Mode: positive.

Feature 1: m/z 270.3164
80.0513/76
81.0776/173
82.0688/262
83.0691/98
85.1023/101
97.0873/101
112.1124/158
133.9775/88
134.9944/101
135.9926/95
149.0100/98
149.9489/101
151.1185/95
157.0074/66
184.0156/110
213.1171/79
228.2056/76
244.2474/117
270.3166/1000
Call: Ion formula probably C18H40N+. A better scan would help confirm this. Retention time: 4.3 min.

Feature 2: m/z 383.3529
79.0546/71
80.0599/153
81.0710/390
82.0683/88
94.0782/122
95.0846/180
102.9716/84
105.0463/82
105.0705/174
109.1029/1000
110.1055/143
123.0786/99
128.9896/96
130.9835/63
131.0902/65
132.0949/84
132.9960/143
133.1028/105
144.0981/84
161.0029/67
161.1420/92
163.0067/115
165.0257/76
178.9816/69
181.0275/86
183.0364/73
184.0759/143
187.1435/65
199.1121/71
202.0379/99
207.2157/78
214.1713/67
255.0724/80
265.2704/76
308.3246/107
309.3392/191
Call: Ion formula probably C24H47O3+. A better scan would help confirm this. Retention time: 4.3 min.
Assigned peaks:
  79.0546 C6H7+
  81.0710 C6H9+
  95.0846 C7H11+
  105.0705 C8H9+
  109.1029 C8H13+
  133.1028 C10H13+

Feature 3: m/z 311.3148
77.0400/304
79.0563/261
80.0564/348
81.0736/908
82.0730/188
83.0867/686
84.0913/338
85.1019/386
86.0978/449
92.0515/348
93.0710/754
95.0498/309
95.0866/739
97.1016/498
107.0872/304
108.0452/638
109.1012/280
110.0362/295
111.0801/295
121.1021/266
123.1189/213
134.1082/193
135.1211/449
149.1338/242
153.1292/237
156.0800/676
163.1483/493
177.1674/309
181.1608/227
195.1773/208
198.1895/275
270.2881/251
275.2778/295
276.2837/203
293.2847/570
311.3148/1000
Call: Fragments with one fitting formula: 107.0872 C8H11+, 97.1016 C7H13+, 95.0866 C7H11+, 93.0710 C7H9+, 86.0978 C5H12N+, 85.1019 C6H13+, 83.0867 C6H11+. Commonly read as 86.0978 (leucine or isoleucine immonium), though other structures fit. Retention time: 4.3 min.

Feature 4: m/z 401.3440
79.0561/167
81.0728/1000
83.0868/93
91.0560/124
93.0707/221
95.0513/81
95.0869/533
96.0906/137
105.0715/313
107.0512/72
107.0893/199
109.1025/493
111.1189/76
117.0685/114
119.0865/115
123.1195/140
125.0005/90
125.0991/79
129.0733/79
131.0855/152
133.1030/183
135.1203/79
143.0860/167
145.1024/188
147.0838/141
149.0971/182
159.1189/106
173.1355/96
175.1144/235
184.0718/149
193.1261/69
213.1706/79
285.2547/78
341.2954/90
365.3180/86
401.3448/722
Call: The ion is C27H45O2+. Retention time: 4.3 min.
Assigned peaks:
  79.0561 C6H7+
  83.0868 C6H11+
  91.0560 C7H7+
  93.0707 C7H9+
  95.0869 C7H11+
  105.0715 C8H9+
  109.1025 C8H13+
  117.0685 C9H9+
  119.0865 C9H11+
  131.0855 C10H11+
  133.1030 C10H13+
  143.0860 C11H11+
  145.1024 C11H13+
  149.0971 C10H13O+
  159.1189 C12H15+
  285.2547 C21H33+ (loss of C6H12O2)
  365.3180 C27H41+ (loss of 2 H2O)
  401.3448 C27H45O2+ precursor
Ranked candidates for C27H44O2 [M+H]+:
  alfacalcidol, C=C1C(=CC=C2CCCC3(C)C2CCC3C(C)CCCC(C)C)CC(O)CC1O (34%)
  7-Oxocholesterol, CC(C)CCCC(C)C1CCC2C3C(=O)C=C4CC(O)CCC4(C)C3CCC12C (8%)
  25-epoxycholesterol, CC(CCC1OC1(C)C)C1CCC2C3CC=C4CC(O)CCC4(C)C3CCC12C (6%)
  other (52%)

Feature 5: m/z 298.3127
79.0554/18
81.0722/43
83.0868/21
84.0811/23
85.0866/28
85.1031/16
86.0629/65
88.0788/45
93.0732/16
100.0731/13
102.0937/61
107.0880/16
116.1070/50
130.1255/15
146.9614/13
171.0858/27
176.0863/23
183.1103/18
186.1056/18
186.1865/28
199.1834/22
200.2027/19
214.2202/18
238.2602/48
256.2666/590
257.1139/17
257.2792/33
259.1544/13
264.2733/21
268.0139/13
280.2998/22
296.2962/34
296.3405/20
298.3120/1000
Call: C19H40NO+; most likely C19H39NO as [M+H]+. No structure assigned. Retention time: 4.3 min.
Assigned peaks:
  116.1070 C6H14NO+ (loss of C13H26)
  186.1865 C11H24NO+ (loss of C8H16)
  256.2666 C16H34NO+ (loss of C3H6)
  298.3120 C19H40NO+ precursor
Ranked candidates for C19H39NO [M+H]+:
  Hexadecanoic acid propylamide, CCCCCCCCCCCCCCCC(=O)NCCC (39%)
  Palmitoylisopropylamide, CCCCCCCCCCCCCCCC(=O)NC(C)C (7%)
  other (54%)

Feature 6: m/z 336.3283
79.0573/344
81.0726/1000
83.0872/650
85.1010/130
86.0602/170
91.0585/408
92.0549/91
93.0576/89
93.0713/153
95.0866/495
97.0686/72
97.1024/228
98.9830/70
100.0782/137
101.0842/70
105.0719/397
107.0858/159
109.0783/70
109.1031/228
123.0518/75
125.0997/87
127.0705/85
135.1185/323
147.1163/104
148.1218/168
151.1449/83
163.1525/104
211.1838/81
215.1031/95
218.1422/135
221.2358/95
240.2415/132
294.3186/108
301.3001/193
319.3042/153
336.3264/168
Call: The ion is C22H42NO+. A better scan would help confirm this. Retention time: 4.4 min.

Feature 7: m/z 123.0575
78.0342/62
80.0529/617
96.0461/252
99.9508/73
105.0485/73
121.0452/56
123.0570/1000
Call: Precursor loses HCN to 96.0461. Fragments with one fitting formula: 96.0461 C5H6NO+. Retention time: 4.4 min.

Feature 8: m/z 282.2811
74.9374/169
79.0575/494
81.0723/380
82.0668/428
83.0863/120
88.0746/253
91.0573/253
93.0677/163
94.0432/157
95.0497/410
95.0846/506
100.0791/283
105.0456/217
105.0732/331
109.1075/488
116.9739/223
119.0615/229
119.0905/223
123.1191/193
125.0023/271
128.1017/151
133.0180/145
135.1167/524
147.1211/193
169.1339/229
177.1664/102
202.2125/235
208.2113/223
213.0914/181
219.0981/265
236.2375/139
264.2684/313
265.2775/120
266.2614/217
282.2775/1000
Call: Ion formula probably C18H36NO+. May be an in-source fragment. Much of the strong signal is not assigned to this ion. Retention time: 4.4 min.

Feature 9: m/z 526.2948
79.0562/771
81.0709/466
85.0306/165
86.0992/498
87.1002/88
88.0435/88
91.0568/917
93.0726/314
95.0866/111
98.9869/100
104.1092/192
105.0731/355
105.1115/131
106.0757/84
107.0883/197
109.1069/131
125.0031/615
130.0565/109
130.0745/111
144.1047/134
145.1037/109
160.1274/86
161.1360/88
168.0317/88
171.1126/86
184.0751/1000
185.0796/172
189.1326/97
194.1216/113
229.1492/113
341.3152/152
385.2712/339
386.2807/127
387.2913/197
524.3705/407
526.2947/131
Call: The ion is C27H45NO7P+. A better scan would help confirm this. Retention time: 4.5 min.

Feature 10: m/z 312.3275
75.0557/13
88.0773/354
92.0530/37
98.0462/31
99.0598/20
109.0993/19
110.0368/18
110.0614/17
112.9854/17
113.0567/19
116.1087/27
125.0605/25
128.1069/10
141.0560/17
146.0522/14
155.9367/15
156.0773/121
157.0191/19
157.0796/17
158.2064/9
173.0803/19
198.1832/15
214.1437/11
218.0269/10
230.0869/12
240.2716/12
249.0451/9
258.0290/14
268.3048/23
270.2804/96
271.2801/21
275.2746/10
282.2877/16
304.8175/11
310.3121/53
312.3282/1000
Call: C20H42NO+; most likely C20H41NO as [M+H]+. No structure assigned. A better scan would help confirm this. Retention time: 4.6 min.
Assigned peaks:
  88.0773 C4H10NO+
  116.1087 C6H14NO+ (loss of C14H28)
  198.1832 C12H24NO+ (loss of C8H18)
  270.2804 C17H36NO+ (loss of C3H6)
  312.3282 C20H42NO+ precursor
Ranked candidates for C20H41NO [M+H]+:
  N-propylheptadecanamide, CCCCCCCCCCCCCCCCC(=O)NCCC (12%)
  other (88%)

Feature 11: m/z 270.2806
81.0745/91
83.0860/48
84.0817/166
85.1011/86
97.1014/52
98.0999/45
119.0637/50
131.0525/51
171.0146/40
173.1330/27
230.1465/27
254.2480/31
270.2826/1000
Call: Ion formula probably C17H36NO+. Retention time: 4.6 min.
Assigned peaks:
  83.0860 C6H11+ (loss of C11H25NO)
  84.0817 C5H10N+ (loss of C12H26O)
  85.1011 C6H13+ (loss of C11H23NO)
  97.1014 C7H13+ (loss of C10H23NO)
  254.2480 C16H32NO+ (loss of CH4)
  270.2826 C17H36NO+ precursor

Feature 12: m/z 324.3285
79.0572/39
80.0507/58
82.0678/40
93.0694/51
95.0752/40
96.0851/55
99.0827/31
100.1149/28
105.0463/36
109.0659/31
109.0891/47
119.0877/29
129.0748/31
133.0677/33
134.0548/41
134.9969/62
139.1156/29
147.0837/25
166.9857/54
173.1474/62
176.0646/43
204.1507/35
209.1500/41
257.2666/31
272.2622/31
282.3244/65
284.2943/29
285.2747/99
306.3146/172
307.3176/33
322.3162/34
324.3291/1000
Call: Ion formula probably C21H42NO+. A better scan would help confirm this. Retention time: 4.6 min.

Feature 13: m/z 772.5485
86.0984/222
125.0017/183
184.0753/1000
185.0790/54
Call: Probably PC 34:3;O, C42H78NO9P, as [M+H]+. Retention time: 4.7 min.
Assigned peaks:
  86.0984 C5H12N+

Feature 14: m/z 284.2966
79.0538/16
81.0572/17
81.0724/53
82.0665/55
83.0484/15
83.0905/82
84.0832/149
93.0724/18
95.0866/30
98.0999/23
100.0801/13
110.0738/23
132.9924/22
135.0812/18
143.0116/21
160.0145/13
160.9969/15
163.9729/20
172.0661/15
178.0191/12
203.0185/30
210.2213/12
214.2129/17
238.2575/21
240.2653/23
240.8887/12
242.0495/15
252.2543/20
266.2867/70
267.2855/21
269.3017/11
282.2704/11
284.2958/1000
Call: Ion formula probably C18H38NO+. A better scan would help confirm this. Retention time: 4.7 min.

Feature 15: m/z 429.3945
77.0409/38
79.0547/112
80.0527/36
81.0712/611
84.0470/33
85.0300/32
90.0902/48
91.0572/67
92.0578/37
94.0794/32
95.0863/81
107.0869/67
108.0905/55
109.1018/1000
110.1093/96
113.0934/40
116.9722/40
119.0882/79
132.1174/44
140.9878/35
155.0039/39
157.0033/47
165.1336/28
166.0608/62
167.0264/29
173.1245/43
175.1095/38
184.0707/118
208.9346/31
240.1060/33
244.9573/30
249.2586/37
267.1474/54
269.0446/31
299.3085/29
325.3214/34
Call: Ion formula probably C26H53O4+. A better scan would help confirm this. Retention time: 4.7 min.
Assigned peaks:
  79.0547 C6H7+
  81.0712 C6H9+
  95.0863 C7H11+
  107.0869 C8H11+
  109.1018 C8H13+

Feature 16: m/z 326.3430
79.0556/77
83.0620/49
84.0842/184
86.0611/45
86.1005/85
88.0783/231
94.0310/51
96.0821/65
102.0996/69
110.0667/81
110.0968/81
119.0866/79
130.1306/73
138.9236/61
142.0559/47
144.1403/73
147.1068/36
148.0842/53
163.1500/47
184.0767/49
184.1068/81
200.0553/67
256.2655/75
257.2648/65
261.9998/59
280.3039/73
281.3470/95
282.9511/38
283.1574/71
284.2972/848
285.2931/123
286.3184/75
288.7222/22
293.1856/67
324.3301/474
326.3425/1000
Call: Ion formula probably C21H44NO+. Retention time: 4.7 min.

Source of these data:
Mass spectrometer: maXis
Study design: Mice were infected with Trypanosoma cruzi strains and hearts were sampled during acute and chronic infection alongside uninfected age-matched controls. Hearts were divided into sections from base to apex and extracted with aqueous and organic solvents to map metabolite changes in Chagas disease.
Run type: pooled QC
Study: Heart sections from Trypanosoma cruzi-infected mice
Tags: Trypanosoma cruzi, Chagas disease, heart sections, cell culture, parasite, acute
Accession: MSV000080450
